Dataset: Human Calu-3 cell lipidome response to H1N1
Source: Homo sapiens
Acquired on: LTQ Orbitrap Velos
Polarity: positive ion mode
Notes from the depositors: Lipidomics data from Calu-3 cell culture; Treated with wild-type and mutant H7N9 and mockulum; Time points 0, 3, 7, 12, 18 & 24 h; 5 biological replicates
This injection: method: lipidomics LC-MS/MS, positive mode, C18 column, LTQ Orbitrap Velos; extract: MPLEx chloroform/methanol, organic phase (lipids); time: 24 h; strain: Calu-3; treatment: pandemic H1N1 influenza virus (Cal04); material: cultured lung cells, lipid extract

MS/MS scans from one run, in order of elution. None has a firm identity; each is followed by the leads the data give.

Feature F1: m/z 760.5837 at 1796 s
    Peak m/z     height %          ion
    183.9928          100  C7H5O4P+•
    184.8165            1
    281.0501            4
    282.0318            1
    299.1549           20
    429.1880            1
    430.2853            1
    431.1595            2
    475.5648            1
    476.2278            3
    485.2669           40
    496.4950            1
    504.2494            4
    505.2567            3
    506.2644            1
    575.5671            5
    606.6117            5
    617.4031           16
    619.4992            2
    699.7643            1
    700.6428            1
    701.8083            1
    702.5221            2
    719.2758            2
    742.4578           11
    743.5625           40
    744.2435            1
Interpretation: Tentatively the lipid PC 34:1 (C42H83NO8P, [M]+).

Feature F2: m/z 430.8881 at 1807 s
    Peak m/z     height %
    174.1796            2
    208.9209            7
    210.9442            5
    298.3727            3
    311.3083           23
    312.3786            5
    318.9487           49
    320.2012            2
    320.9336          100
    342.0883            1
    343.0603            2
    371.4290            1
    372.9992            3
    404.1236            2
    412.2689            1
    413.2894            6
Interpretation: Reads as inorganic or metal-containing ion.

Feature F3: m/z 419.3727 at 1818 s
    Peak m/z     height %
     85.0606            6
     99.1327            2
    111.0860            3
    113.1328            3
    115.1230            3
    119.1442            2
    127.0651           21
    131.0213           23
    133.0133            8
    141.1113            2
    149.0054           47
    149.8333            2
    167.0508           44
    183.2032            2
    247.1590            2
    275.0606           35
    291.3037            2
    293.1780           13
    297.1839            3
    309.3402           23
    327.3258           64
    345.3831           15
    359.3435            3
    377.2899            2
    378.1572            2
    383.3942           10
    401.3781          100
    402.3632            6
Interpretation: Ion formula C24H51O5+; adduct and structure open. A better scan would help confirm this. Some main peaks are unassigned, so the spectrum may be mixed.
